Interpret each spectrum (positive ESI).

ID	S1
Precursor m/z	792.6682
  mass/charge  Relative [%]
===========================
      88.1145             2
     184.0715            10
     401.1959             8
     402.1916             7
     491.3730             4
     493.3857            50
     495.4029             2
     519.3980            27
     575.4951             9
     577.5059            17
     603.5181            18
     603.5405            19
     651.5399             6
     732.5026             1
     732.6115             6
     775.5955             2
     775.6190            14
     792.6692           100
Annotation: Best ion formula, uncertain: C48H90NO7+. This scan alone may not settle the call. Estimated probability 0.77. Retention 8.5 min.
Peak assignments: m/z 792.6692 precursor; m/z 732.6115 C45H82NO6+ (loss of C3H8O); m/z 651.5399 C39H73NO6+•; m/z 603.5181 C35H71O7+; m/z 577.5059 C33H69O7+; m/z 495.4029 C30H55O5+; m/z 493.3857 C30H53O5+; m/z 491.3730 C30H51O5+

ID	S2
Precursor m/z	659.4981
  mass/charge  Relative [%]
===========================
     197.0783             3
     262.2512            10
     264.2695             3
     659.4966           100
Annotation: Best ion formula, uncertain: C39H72KO5+. This ion alone may not settle the call. Retention 8.2 min.

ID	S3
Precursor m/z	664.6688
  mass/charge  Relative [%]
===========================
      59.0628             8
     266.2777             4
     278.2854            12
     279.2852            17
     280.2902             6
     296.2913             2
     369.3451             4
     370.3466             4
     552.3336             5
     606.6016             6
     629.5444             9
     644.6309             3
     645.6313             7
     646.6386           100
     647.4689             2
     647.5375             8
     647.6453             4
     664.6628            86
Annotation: Ranked ion formulas (unconfirmed): C42H86N3O2+ (score 0.57, explains 37%); C47H86N+ (score 0.31, explains 37%). Assuming C42H86N3O2+: fragments: 647.6453 C42H83N2O2+, 278.2854 C19H36N+. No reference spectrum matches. Retention 8.6 min.

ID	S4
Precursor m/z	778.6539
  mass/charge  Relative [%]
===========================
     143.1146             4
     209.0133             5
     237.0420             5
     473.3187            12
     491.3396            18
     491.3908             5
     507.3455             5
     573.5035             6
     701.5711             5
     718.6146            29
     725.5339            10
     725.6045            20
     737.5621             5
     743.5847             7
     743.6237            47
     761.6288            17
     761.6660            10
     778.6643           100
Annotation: Neutral losses: NH3 to 761.6288. Formula: undetermined. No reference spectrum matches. Retention 8.8 min.

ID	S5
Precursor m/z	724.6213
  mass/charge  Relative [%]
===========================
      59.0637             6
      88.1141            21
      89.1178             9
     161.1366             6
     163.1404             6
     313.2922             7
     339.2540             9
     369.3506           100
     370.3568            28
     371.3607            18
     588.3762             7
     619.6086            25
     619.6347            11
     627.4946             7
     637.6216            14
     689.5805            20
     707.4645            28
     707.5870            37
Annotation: Best ion formula, uncertain: C47H82NO4+. Retention 8.8 min.

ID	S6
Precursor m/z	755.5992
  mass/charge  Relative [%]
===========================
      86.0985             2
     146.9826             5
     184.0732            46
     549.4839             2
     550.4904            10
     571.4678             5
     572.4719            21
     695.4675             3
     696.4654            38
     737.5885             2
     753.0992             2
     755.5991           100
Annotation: C43H84N2O6P+; most likely C43H83N2O6P as [M+H]+. No structure assigned. Retention 6.0 min.

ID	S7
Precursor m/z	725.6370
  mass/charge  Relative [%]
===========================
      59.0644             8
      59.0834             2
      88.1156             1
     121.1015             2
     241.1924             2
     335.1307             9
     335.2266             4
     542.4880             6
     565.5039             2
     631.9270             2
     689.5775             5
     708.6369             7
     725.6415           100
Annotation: Best ion formula, uncertain: C43H85N2O6+. This ion alone may not settle the call. Retention 9.2 min.

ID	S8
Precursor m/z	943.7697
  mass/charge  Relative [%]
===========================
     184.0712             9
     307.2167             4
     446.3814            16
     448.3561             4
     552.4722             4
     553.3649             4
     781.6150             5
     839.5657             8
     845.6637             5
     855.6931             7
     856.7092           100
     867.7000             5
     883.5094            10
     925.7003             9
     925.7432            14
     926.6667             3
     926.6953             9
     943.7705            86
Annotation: Best ion formula, uncertain: C57H103N2O8+. This ion alone may not settle the call. Estimated probability 0.74. Retention 8.8 min.
Peak assignments: m/z 943.7705 precursor; m/z 925.7432 C57H99NO8+•; m/z 855.6931 C56H91N2O4+ (loss of CH12O4); m/z 845.6637 C50H89N2O8+ (loss of C7H14); m/z 446.3814 C25H52NO5+

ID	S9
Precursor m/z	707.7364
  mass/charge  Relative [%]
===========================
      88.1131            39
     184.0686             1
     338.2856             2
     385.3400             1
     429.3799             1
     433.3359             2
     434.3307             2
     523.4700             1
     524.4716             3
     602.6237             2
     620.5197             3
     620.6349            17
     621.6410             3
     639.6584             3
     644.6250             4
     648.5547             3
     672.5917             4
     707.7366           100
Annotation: Small ions: 88.1131 C5H14N+. Ranked ion formulas (unconfirmed): C46H95N2O2+ (score 0.23, explains 43%). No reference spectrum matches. Retention 8.8 min.

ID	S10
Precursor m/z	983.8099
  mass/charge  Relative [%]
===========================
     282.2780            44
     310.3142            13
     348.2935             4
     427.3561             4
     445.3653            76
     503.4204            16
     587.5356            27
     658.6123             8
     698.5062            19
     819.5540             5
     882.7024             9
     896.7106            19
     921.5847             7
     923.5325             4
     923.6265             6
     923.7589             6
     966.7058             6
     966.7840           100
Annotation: [M+NH4]+ of C57H108NO8P; a weak lead is CCCCC=CCCCCCCCC(=O)OC(COC=CCCCCCCCCCCC=CCCCCCCCC)COP(=O)(O)OCCNC(=O)CCCCCCCCCCCCCCC or something close to it. Likely class: Glycerophospholipids. Estimated probability 0.50. Retention 8.7 min.
Peak assignments: m/z 966.7840 C57H109NO8P+ (loss of NH3); m/z 923.7589 C54H104N2O7P+ (loss of C3H8O); m/z 896.7106 C52H99NO8P+ (loss of C5H13N); m/z 658.6123 C43H80NO3+; m/z 427.3561 C29H47O2+; m/z 282.2780 C18H36NO+

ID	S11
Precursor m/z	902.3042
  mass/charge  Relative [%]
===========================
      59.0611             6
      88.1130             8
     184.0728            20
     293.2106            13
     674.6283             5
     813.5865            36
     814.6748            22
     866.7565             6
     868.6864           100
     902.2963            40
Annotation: Small ions: 88.1130 C5H14N+, 59.0611 C2H7N2+. Formula: undetermined. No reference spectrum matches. Retention 9.1 min.

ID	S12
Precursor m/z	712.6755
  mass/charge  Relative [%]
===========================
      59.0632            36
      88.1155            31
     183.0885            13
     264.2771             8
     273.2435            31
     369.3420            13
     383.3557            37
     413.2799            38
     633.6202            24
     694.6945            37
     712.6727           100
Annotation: Best ion formula, uncertain: C44H90NO5+. This scan alone may not settle the call. Retention 8.9 min.

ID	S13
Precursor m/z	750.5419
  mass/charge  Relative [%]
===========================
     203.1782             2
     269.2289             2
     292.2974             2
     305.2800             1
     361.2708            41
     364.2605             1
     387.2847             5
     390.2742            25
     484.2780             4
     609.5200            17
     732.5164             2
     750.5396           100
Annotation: Best ion formula, uncertain: C43H77NO7P+. This scan alone may not settle the call. Retention 6.8 min.

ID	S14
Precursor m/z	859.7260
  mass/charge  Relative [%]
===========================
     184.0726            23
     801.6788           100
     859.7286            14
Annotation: Tentatively the lipid SM 44:1;O3 (C49H99N2O7P, [M+H]+). Estimated probability 0.53. Retention 7.9 min.
Peak assignments: m/z 859.7286 precursor; m/z 184.0726 C5H15NO4P+

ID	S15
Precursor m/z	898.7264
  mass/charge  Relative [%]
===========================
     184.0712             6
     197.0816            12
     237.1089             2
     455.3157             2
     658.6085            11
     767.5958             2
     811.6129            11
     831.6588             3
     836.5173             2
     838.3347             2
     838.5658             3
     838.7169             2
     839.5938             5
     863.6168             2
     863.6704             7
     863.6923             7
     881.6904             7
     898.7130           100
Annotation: Neutral losses: H2O + NH3 to 863.6923. Formula: undetermined. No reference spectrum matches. Retention 8.7 min.

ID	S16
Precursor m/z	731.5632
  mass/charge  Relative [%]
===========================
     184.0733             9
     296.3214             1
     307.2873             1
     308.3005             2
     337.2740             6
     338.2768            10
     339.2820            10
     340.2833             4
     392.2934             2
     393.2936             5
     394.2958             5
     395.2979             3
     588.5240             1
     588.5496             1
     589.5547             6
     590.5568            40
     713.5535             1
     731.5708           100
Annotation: Tentatively the lipid PE-Cer 38:2;O3 (C40H79N2O7P, [M+H]+). Estimated probability 0.59. Retention 7.4 min.
Peak assignments: m/z 731.5708 precursor; m/z 394.2958 C23H40NO4+; m/z 337.2740 C21H37O3+; m/z 184.0733 C5H15NO4P+

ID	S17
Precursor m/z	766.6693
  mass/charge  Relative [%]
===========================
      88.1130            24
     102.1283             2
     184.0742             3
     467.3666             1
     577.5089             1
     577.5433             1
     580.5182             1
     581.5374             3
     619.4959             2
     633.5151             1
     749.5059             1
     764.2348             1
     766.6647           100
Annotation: Small ions: 102.1283 C6H16N+, 88.1130 C5H14N+. Formula: undetermined. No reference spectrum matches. Retention 8.9 min.

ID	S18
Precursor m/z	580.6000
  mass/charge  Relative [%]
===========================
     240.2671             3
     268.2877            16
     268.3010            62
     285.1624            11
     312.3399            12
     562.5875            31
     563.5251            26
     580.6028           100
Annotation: The ion is C38H78NO2+. Retention 8.6 min.

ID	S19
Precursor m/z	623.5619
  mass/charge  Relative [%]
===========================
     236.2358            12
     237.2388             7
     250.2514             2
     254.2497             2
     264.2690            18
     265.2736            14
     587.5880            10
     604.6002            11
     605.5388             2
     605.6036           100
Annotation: The ion is C39H75O5+. Some main peaks are unassigned, so the spectrum may be mixed. Retention 8.5 min.

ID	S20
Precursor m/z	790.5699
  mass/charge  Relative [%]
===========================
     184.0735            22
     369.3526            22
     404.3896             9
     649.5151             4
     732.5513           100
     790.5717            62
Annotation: Best ion formula, uncertain: C46H81NO7P+. This scan alone may not settle the call. Retention 6.1 min.

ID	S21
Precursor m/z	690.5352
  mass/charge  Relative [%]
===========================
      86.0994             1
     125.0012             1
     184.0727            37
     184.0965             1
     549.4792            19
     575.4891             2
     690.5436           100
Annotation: Tentatively the lipid PC O-30:1 (C38H76NO7P, [M+H]+). This scan alone may not settle the call. Estimated probability 0.69. Retention 6.3 min.
Peak assignments: m/z 690.5436 precursor; m/z 184.0727 C5H15NO4P+

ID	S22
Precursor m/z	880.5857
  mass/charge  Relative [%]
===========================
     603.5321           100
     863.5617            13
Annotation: Best ion formula, uncertain: C45H87NO13P+. Estimated probability 0.68. Retention 6.0 min.
Peak assignments: m/z 863.5617 C45H84O13P+ (loss of NH3); m/z 603.5321 C39H71O4+

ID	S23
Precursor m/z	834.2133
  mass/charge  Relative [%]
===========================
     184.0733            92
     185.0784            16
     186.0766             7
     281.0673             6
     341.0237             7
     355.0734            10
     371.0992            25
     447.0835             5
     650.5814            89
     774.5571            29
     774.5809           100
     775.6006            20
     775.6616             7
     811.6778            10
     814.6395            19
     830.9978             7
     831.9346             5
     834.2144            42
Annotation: Reads as siloxane background ion. This scan alone may not settle the call. Estimated probability 0.93. Retention 7.4 min.

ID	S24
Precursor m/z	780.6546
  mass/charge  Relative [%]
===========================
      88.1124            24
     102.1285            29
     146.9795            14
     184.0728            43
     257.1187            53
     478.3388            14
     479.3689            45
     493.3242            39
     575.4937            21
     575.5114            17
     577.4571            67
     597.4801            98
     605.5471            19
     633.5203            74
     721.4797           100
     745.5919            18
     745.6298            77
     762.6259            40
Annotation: Small ions: 102.1285 C6H16N+, 88.1124 C5H14N+. Formula: undetermined. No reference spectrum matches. Retention 8.8 min.

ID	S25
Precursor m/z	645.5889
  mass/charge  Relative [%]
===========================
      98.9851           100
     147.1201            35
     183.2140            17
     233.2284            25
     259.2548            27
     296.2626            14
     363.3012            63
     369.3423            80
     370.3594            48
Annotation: Best ion formula, uncertain: C39H82O4P+. This scan alone may not settle the call. Retention 9.2 min.

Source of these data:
Source: Homo sapiens
Material: plasma
Time: visit 4
Clinical group: metabolic syndrome
Study: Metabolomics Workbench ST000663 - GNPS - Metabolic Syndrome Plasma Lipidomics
